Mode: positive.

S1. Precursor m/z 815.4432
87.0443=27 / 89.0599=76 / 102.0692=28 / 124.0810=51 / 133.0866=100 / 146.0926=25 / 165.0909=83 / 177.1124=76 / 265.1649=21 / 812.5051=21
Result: Ion formula probably C41H67O16+. RT = 5.0 min.
Annotated peaks: 87.0443 C4H7O2+ | 89.0599 C4H9O2+ | 165.0909 C10H13O2+ | 177.1124 C8H17O4+ | 265.1649 C12H25O6+

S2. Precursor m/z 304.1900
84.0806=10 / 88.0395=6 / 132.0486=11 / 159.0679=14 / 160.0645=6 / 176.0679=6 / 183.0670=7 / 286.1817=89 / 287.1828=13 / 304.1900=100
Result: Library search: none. Formula: undetermined. Low-mass fragments fit 88.0395 C3H6NO2+, 84.0806 C5H10N+. RT = 4.8 min

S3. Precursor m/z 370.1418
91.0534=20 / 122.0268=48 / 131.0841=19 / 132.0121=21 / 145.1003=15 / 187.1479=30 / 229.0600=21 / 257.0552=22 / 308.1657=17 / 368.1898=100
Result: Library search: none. Formula: undetermined. RT = 4.6 min

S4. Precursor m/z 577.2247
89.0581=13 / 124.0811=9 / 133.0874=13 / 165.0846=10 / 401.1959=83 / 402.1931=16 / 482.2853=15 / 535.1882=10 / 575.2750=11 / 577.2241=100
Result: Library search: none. Formula: undetermined. RT = 4.3 min

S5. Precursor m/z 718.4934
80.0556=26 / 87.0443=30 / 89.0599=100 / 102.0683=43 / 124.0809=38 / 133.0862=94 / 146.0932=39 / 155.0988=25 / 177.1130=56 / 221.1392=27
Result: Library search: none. Formula: undetermined. Low-mass fragments fit 146.0932 C5H12N3O2+, 89.0599 C4H9O2+, 87.0443 C4H7O2+. Commonly read as 89.0599 (polyethylene glycol unit), though other structures fit. RT = 5.0 min

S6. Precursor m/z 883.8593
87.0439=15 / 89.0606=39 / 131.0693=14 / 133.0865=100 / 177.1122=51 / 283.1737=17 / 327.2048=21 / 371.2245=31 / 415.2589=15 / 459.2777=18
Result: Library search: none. Formula: undetermined. Low-mass fragments fit 87.0439 C4H7O2+. RT = 4.0 min

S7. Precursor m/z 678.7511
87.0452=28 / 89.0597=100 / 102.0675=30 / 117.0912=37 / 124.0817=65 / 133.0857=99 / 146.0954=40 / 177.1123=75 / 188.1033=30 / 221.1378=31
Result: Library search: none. Formula: undetermined. Low-mass fragments fit 117.0912 C6H13O2+, 89.0597 C4H9O2+. Commonly read as 89.0597 (polyethylene glycol unit), though other structures fit. RT = 4.6 min

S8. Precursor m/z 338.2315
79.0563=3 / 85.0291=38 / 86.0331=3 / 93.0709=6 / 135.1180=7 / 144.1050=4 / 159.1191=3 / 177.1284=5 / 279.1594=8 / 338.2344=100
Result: Ion formula probably C19H32NO4+. A better scan would help confirm this. RT = 4.6 min.
Annotated peaks: 85.0291 C4H5O2+ | 93.0709 C7H9+ | 135.1180 C10H15+ | 177.1284 C12H17O+ | 279.1594 C16H23O4+ loss of C3H9N | 338.2344 C19H32NO4+ precursor

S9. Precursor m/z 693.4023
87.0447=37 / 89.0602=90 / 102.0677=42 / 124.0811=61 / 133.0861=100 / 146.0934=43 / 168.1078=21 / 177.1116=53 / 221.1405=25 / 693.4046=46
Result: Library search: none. Formula: undetermined. Low-mass fragments fit 89.0602 C4H9O2+, 87.0447 C4H7O2+. Commonly read as 89.0602 (polyethylene glycol unit), though other structures fit. RT = 5.0 min

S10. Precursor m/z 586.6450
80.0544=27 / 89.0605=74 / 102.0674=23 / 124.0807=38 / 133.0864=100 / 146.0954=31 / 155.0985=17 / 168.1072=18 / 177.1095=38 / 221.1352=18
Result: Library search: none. Formula: undetermined. RT = 4.6 min

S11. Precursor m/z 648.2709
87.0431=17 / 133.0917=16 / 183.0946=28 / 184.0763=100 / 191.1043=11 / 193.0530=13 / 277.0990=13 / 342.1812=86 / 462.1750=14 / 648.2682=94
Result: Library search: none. Candidate ion formulas, none certain: C33H41F3N3O5S+, score 0.37. RT = 4.3 min

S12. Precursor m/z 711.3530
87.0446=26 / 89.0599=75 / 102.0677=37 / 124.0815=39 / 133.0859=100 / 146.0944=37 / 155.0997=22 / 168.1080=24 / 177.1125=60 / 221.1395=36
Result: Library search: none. Formula: undetermined. Low-mass fragments fit 89.0599 C4H9O2+, 87.0446 C4H7O2+. Commonly read as 89.0599 (polyethylene glycol unit), though other structures fit. RT = 4.9 min

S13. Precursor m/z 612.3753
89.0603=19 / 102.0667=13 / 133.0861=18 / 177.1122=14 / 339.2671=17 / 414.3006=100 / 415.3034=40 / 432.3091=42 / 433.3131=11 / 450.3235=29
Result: Ion C32H54NO10+, likely [M+H]+ of C32H53NO10; structure open. RT = 4.5 min.
Candidates for C32H53NO10 [M+H]+, with the chance of each: CC(CCC(=O)NCC(=O)O)C1CCC2C3CCC4CC(OC5OC(CO)C(O)C(O)C5O)CCC4(C)C3CC(O)C12C 0.09 | CC(CCC(=O)NCC(=O)O)C1CCC2C3C(O)CC4CC(OC5OC(CO)C(O)C(O)C5O)CCC4(C)C3CCC12C (in silico) 0.05 | none of these 0.86
Annotated peaks: 89.0603 C4H9O2+ | 177.1122 C8H17O4+ | 414.3006 C26H40NO3+ | 450.3235 C26H44NO5+

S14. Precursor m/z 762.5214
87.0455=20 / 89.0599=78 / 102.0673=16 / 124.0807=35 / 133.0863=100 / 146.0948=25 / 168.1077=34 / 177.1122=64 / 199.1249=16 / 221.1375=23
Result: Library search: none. Formula: undetermined. Low-mass fragments fit 89.0599 C4H9O2+. Commonly read as 89.0599 (polyethylene glycol unit), though other structures fit. RT = 5.0 min

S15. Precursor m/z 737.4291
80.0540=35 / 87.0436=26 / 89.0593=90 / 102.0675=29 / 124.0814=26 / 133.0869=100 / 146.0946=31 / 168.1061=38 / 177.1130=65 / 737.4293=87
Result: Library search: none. Formula: undetermined. RT = 5.0 min

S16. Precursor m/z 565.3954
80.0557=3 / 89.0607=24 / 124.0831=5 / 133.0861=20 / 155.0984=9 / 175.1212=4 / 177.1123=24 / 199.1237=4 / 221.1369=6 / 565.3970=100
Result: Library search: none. Formula: undetermined. RT = 4.1 min

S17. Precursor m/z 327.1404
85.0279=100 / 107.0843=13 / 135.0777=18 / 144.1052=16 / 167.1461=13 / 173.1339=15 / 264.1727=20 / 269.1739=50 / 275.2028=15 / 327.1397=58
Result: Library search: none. Formula: undetermined. RT = 4.7 min

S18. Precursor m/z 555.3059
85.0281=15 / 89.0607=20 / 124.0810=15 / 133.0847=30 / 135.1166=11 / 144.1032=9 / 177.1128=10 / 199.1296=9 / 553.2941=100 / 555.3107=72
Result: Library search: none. Formula: undetermined. Low-mass fragments fit 135.1166 C10H15+, 85.0281 C4H5O2+. RT = 4.7 min

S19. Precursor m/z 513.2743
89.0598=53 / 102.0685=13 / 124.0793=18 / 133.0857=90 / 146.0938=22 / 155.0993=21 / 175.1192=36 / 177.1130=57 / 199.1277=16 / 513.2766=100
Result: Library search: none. Formula: undetermined. Low-mass fragments fit 89.0598 C4H9O2+. Commonly read as 89.0598 (polyethylene glycol unit), though other structures fit. RT = 4.2 min

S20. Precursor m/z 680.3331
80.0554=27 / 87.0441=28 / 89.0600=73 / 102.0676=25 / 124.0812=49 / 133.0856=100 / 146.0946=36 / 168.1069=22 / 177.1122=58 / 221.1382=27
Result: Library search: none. Formula: undetermined. Low-mass fragments fit 89.0600 C4H9O2+, 87.0441 C4H7O2+. Commonly read as 89.0600 (polyethylene glycol unit), though other structures fit. RT = 4.8 min

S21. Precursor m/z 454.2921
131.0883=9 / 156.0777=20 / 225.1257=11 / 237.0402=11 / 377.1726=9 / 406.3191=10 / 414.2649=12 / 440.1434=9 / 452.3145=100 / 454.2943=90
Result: Ion formula probably C26H41NNaO4+. This ion alone may not settle the call. RT = 4.2 min

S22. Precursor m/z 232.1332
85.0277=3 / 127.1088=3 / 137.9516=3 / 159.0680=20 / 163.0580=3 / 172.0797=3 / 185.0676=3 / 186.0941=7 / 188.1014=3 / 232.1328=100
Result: Ion C14H18NO2+, likely [M+H]+ of C14H17NO2; structure open. RT = 4.1 min

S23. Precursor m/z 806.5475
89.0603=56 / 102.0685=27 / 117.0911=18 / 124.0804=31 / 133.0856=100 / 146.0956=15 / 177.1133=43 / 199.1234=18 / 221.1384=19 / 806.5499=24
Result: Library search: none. Formula: undetermined. Low-mass fragments fit 117.0911 C6H13O2+, 89.0603 C4H9O2+. Commonly read as 89.0603 (polyethylene glycol unit), though other structures fit. RT = 5.0 min

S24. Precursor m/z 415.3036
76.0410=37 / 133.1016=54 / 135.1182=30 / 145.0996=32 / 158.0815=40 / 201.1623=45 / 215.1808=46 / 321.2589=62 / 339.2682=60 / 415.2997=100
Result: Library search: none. Formula: undetermined. Low-mass fragments fit 158.0815 C7H12NO3+. RT = 4.2 min

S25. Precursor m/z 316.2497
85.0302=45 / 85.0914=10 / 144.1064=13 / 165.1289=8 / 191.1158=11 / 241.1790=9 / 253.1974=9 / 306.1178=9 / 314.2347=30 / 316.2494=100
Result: The ion is C17H34NO4+. A better scan would help confirm this. RT = 4.7 min

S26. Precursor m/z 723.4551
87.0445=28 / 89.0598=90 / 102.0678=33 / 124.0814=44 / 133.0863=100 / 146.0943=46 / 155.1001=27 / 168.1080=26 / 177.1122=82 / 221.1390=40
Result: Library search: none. Formula: undetermined. Low-mass fragments fit 89.0598 C4H9O2+, 87.0445 C4H7O2+. Commonly read as 89.0598 (polyethylene glycol unit), though other structures fit. RT = 4.9 min

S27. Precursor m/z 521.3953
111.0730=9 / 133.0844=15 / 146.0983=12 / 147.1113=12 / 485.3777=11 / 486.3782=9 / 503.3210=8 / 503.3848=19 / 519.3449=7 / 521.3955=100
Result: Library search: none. Formula: undetermined. Precursor loses H2O to 503.3848. RT = 4.5 min

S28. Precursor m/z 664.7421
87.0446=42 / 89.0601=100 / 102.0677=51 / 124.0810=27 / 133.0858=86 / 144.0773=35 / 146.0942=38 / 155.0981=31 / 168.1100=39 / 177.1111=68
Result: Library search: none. Formula: undetermined. Low-mass fragments fit 144.0773 C5H10N3O2+, 89.0601 C4H9O2+, 87.0446 C4H7O2+. Commonly read as 89.0601 (polyethylene glycol unit), though other structures fit. RT = 4.6 min

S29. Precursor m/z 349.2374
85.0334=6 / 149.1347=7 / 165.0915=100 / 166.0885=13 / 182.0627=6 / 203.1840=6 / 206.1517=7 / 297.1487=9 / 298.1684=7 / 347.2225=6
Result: Ion C21H33O4+, likely [M+H]+ of C21H32O4; structure open. RT = 4.7 min.
Candidates for C21H32O4 [M+H]+, with the chance of each: 7'-Carboxy-alpha-chromanol, Cc1c(C)c2c(c(C)c1O)CCC(C)(CCCC(C)CCC(=O)O)O2 0.38 | none of these 0.62
Annotated peaks: 165.0915 C10H13O2+

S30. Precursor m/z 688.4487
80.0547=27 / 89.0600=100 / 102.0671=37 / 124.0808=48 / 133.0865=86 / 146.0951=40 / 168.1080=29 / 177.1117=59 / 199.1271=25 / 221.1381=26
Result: Ion formula probably C32H66NO14+. RT = 5.0 min.
Annotated peaks: 89.0600 C4H9O2+ | 177.1117 C8H17O4+ | 221.1381 C10H21O5+

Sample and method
Organism or sample type: Homo sapiens
Acquired on: maXis impact HD
Sample: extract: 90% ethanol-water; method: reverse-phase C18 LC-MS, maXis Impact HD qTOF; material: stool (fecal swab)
Dataset: American Gut Phase 1 - Metabolomics
